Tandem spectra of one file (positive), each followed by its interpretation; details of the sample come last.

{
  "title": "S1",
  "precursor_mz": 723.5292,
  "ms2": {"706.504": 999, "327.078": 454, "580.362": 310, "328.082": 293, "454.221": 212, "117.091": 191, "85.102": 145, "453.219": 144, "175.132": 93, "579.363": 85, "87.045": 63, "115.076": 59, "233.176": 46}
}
Ranked ion formulas (unconfirmed): C42H72N2NaO6+ (score 0.11, explains 79%). Losses from the precursor: NH3 to 706.504. Small ions: 117.091 C6H13O2+, 115.076 C6H11O2+, 87.045 C4H7O2+, 85.102 C6H13+. Elutes at 12.2 min.

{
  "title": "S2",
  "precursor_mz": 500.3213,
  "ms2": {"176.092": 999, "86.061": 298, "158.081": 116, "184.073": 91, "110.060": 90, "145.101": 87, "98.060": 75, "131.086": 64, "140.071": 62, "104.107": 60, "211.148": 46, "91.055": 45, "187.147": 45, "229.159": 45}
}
Ranked ion formulas (unconfirmed): C26H46NO8+ (score 0.86, explains 93%). If C26H46NO8+: main product ions: 229.159 C16H21O+, 211.148 C16H19+, 176.092 C7H14NO4+, 158.081 C7H12NO3+, 145.101 C11H13+, 140.071 C7H10NO2+, 131.086 C10H11+, 110.060 C6H8NO+, 104.107 C5H14NO+, 98.060 C5H8NO+, 91.055 C7H7+, 86.061 C4H8NO+. Elutes at 9.0 min.

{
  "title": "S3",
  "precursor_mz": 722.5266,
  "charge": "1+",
  "ms2": {"705.500": [999, "C45H70O4P+"], "327.078": [652, "C18H16O4P+"], "579.360": [356, "C36H52O4P+"], "453.218": 353, "85.102": [134, "C6H13+"]}
}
Best ion formula, uncertain: C45H73NO4P+. (p = 0.51). Elutes at 11.2 min.
Possible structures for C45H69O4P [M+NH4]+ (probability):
- 20% tris(4-nonylphenyl) phosphate, CCCCCCCCCc1ccc(OP(=O)(Oc2ccc(CCCCCCCCC)cc2)Oc2ccc(CCCCCCCCC)cc2)cc1
- 5% tris(2-nonylphenyl) phosphate, CCCCCCCCCc1ccccc1OP(=O)(Oc1ccccc1CCCCCCCCC)Oc1ccccc1CCCCCCCCC
- 3% (3-nonylphenyl) bis(4-nonylphenyl) phosphate, CCCCCCCCCc1ccc(OP(=O)(Oc2ccc(CCCCCCCCC)cc2)Oc2cccc(CCCCCCCCC)c2)cc1
- 3% CC(C)CCCCCCc1ccc(OP(=O)(Oc2ccc(CCCCCCC(C)C)cc2)Oc2ccc(CCCCCCC(C)C)cc2)cc1 (in silico)
- 69% none of these

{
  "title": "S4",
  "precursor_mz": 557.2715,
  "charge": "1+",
  "ms2": {"557.275": [999, "C29H42NaO9+ (precursor)"], "539.262": [657, "C29H40NaO8+"], "513.283": [328, "C28H42NaO7+"], "184.073": [135, "C9H12O4+•"], "521.248": 67, "281.100": [47, "C12H18NaO6+"], "185.078": 41, "95.086": [40, "C7H11+"], "109.102": [36, "C8H13+"], "333.203": 30, "315.195": [28, "C20H27O3+"], "367.139": [26, "C18H23O8+"], "195.063": 26, "86.097": 25}
}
Ion C29H42NaO9+, likely [M+Na]+ of C29H42O9; structure open. (p = 0.79). Elutes at 8.2 min.
Possible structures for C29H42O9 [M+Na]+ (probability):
- 15% Micrandilactone C, CC1=CC(C(O)C(C)C2CC(O)C3(O)C4CCC5C(C)(C)OC6CC(=O)OC65CC4(O)CCC23C)OC1=O
- 85% none of these

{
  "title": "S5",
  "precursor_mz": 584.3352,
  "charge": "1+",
  "ms2": {"184.073": [999, "C5H15NO4P+"], "104.107": [340, "C5H14NO+"], "86.097": [165, "C5H12N+"], "125.000": [74, "C2H6O4P+"], "566.327": [66, "C30H49NO7P+"]}
}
Tentatively the lipid LPC 22:6;O (C30H50NO8P, [M+H]+). (p = 0.58). Elutes at 9.0 min.

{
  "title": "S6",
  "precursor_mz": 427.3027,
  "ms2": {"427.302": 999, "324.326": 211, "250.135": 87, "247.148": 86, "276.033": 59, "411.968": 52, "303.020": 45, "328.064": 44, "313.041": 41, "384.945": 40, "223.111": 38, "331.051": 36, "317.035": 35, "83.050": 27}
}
The ion is C22H44NaO6+. Another ion of the same compound would help confirm this. Elutes at 11.0 min.

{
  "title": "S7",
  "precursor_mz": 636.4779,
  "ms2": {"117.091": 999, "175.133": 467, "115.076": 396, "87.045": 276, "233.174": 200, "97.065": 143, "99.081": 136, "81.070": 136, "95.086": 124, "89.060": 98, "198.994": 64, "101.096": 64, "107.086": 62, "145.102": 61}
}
Small ions: 145.102 C11H13+, 117.091 C6H13O2+, 115.076 C6H11O2+, 107.086 C8H11+, 101.096 C6H13O+, 99.081 C6H11O+, 97.065 C6H9O+, 95.086 C7H11+, 89.060 C4H9O2+, 87.045 C4H7O2+, 81.070 C6H9+. Elutes at 11.5 min.

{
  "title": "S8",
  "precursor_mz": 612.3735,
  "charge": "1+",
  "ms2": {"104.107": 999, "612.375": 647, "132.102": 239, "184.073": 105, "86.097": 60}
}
Ranked ion formulas (unconfirmed): C32H54NO10+ (score 0.88, explains 84%). The first would be C32H53NO10 as [M+H]+. If C32H54NO10+: fragment formulas: 132.102 C6H14NO2+, 104.107 C5H14NO+, 86.097 C5H12N+. Elutes at 8.2 min.

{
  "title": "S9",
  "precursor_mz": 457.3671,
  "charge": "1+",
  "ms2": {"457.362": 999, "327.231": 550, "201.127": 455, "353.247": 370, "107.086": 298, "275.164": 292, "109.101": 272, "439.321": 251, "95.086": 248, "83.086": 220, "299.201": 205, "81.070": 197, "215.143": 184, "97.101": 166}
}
Small ions: 109.101 C8H13+, 107.086 C8H11+, 97.101 C7H13+, 95.086 C7H11+, 83.086 C6H11+, 81.070 C6H9+. Elutes at 11.1 min.

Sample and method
Source given for the study: environmental samples
Instrument: Q Exactive
Preparation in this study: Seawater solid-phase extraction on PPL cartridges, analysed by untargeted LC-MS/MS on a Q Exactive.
Extract: PPL solid-phase extraction
Material: coastal sea water DOM
Title: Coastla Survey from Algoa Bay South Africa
